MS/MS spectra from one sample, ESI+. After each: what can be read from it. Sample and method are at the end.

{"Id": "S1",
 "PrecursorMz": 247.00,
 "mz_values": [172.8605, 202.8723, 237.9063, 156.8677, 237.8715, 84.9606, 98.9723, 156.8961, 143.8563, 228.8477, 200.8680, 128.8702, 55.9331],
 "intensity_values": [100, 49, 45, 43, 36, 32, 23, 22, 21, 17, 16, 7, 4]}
Likely inorganic or metal-containing ion. This scan alone may not settle the call. Retention 54 s.

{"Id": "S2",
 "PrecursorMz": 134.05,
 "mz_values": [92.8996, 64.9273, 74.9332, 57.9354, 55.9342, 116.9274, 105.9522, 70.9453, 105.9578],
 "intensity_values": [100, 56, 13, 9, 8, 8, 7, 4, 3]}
Likely inorganic or metal-containing ion. The spectrum may be mixed. Retention 55 s.

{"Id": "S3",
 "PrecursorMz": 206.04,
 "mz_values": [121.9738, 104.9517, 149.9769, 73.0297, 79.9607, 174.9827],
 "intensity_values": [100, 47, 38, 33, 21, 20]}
Likely inorganic or metal-containing ion. This scan alone may not settle the call. Retention 58 s.

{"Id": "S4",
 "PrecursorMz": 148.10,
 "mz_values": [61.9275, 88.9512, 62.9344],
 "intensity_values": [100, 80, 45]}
Likely inorganic or metal-containing ion. This scan alone may not settle the call. Retention 58 s.

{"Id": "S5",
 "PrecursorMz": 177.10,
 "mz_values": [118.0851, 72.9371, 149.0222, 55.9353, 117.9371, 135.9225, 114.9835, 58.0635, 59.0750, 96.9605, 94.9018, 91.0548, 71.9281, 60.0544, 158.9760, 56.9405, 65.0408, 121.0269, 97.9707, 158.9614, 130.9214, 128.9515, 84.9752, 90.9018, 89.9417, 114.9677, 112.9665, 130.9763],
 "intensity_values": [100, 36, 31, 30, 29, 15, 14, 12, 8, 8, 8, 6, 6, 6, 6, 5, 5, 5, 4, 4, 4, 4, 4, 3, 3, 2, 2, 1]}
Likely inorganic or metal-containing ion. This scan alone may not settle the call. Retention 58 s.

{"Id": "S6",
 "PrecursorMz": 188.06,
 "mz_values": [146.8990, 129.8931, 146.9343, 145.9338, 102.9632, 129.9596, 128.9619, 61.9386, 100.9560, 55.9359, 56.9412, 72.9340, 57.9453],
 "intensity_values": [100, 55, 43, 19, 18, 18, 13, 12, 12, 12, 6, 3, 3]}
Likely inorganic or metal-containing ion. This scan alone may not settle the call. Retention 60 s.

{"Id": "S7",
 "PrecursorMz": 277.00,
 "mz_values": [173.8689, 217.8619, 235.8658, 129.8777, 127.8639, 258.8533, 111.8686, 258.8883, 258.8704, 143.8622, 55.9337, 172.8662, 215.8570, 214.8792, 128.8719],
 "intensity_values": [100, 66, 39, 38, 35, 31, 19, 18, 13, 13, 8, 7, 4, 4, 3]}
Likely inorganic or metal-containing ion. Retention 64 s.

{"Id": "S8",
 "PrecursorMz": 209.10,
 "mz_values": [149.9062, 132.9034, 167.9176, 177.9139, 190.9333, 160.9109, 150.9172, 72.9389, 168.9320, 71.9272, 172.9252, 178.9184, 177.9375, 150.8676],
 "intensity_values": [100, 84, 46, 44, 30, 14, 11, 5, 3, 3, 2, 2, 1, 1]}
Likely inorganic or metal-containing ion. The spectrum may be mixed. Retention 64 s.

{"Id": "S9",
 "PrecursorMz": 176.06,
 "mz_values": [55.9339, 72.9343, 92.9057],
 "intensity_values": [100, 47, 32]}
Likely inorganic or metal-containing ion. This scan alone may not settle the call. Retention 65 s.

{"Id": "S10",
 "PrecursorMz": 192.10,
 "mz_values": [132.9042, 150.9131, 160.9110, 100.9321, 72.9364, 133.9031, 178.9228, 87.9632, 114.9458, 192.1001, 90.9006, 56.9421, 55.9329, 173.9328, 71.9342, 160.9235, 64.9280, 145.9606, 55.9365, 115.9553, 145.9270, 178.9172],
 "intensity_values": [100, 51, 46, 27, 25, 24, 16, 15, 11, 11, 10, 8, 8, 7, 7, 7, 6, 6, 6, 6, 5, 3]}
Likely inorganic or metal-containing ion. Retention 66 s.

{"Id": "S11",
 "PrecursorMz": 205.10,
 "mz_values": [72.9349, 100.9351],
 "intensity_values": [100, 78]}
Likely inorganic or metal-containing ion. This scan alone may not settle the call. Retention 66 s.

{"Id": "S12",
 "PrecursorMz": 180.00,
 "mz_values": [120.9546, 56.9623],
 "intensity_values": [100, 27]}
Likely inorganic or metal-containing ion. This scan alone may not settle the call. Retention 67 s.

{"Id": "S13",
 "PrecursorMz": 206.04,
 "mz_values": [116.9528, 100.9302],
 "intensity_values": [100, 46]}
Likely inorganic or metal-containing ion. This scan alone may not settle the call. Retention 68 s.

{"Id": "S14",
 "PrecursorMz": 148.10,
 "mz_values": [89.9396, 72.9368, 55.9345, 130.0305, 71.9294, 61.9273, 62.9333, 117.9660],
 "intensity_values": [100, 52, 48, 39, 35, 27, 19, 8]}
Likely inorganic or metal-containing ion. This scan alone may not settle the call. Retention 68 s.

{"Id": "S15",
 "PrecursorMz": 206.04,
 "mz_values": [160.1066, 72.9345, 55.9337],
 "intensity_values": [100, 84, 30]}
Likely inorganic or metal-containing ion. This scan alone may not settle the call. Retention 71 s.

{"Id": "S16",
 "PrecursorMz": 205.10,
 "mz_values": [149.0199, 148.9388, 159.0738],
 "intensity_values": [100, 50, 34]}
Likely inorganic or metal-containing ion. This scan alone may not settle the call. Retention 74 s.

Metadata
Instrument: ABI Sciex 5600 TripleTOF
Run details: run type: standard; chromatography: Reversed phase; ACQUITY UPLC BEH C18 (100 x 2.1mm,1.7um); material: Blood (serum)
Data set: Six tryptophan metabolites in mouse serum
